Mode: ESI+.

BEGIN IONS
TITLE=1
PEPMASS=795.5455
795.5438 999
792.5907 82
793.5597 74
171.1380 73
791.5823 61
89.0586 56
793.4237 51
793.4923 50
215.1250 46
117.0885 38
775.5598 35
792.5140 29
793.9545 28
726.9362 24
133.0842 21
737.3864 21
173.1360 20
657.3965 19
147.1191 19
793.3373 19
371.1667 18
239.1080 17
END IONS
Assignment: Tentative composition C39H80NaO14+. This ion alone may not settle the call. RT = 349 s

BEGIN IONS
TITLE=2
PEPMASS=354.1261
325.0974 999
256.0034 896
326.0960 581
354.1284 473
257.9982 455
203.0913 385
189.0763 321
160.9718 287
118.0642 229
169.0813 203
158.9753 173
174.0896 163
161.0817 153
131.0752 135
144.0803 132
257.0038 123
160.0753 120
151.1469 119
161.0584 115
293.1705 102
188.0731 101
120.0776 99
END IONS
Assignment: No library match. No formula scored well. Low-mass fragments fit 144.0803 C10H10N+, 118.0642 C8H8N+. RT = 345 s

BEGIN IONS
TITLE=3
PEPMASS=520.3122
443.2649 999 C23H39O8+ (C2H7NO2 lost)
203.1798 884 C15H23+
383.2407 686 C21H35O6+ (C4H11NO4 lost)
323.2208 389 C19H31O4+ (C6H15NO6 lost)
263.2021 365
147.1167 306 C11H15+
384.2485 254 C21H36O6+•
403.2494 232 C24H35O5+ (CH11NO5 lost)
161.1324 209 C12H17+
264.2083 204 C17H28O2+•
261.2236 198
321.2442 191 C23H31N+•
133.1035 189
177.1158 163
324.2238 156
221.1907 154 C15H25O+
441.2849 150 C24H41O7+ (CH5NO3 lost)
149.1265 145
95.0830 141
119.0844 115 C9H11+
162.1342 115
445.2718 115
END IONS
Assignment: The ion is C25H46NO10+. This scan alone may not settle the call. Estimated probability 0.92. RT = 350 s

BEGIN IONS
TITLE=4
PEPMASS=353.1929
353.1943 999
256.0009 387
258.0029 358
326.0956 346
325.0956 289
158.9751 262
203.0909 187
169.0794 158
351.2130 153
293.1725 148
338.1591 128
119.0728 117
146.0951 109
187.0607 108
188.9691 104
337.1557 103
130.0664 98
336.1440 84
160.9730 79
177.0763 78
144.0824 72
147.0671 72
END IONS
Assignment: Tentative composition C17H30NaO6+. This scan alone may not settle the call. Much of the strong signal is not assigned to this ion. RT = 347 s

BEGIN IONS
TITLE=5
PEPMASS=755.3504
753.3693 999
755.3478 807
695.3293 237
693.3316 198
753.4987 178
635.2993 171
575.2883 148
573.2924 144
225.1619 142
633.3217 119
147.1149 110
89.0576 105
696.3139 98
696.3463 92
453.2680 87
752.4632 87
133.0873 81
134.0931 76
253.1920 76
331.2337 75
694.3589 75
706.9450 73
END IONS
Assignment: Tentative composition C35H56NaO16+. This ion alone may not settle the call. RT = 346 s

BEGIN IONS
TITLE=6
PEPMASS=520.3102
443.2643 999 C23H39O8+ (C2H7NO2 lost)
203.1797 669 C15H23+
383.2436 632 C21H35O6+ (C4H11NO4 lost)
323.2210 606 C19H31O4+ (C6H15NO6 lost)
263.2006 575 C17H27O2+
444.2648 416
147.1178 395
89.0589 285 C4H9O2+
324.2215 248
463.2646 246
520.3101 237 C25H46NO10+ (precursor)
381.2574 229
384.2461 199
321.2425 197 C20H33O3+ (C5H13NO7 lost)
472.1810 168
119.0821 162
441.2855 160 C24H41O7+ (CH5NO3 lost)
442.2861 160
518.2813 143
405.2161 129 C22H31NO6+•
461.2551 129
131.0854 117 C10H11+
END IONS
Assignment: The ion is C25H46NO10+. This scan alone may not settle the call. Estimated probability 0.92. RT = 347 s

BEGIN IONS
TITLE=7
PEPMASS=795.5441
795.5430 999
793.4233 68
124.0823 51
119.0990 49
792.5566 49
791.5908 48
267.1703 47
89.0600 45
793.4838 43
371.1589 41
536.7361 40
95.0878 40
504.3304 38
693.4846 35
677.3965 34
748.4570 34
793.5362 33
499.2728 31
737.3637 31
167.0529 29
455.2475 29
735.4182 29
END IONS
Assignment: Tentative composition C39H80NaO14+. This ion alone may not settle the call. RT = 347 s

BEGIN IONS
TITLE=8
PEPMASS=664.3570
227.1798 999 C17H23+
587.3077 654 C29H47O12+ (C2H7NO2 lost)
661.4107 385
143.0838 241
607.3026 211
287.1915 210
347.2188 191 C21H31O4+
588.2979 173 C28H46NO12+ (C3H8O2 lost)
228.1800 156
662.3719 153
133.0916 137
117.0675 135
489.2387 132
345.2395 115 C22H33O3+
407.2442 113 C23H35O6+
359.2182 108
547.2855 103 C30H43O9+ (CH11NO5 lost)
662.4065 102
93.0686 98
527.2754 95
145.1021 92
177.1157 92
END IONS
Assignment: Tentative composition C31H54NO14+. This ion alone may not settle the call. Estimated probability 0.73. RT = 345 s

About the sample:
Source: Homo sapiens
Acquired on: maXis
Preparation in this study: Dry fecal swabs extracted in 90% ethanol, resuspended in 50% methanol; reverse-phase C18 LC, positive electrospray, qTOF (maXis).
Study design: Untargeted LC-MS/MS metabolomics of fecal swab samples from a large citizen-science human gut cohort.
Material: feces
Clinical group: healthy
Extract: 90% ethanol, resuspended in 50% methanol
Project: AmericanGut3K dataset
Tags: Fecal
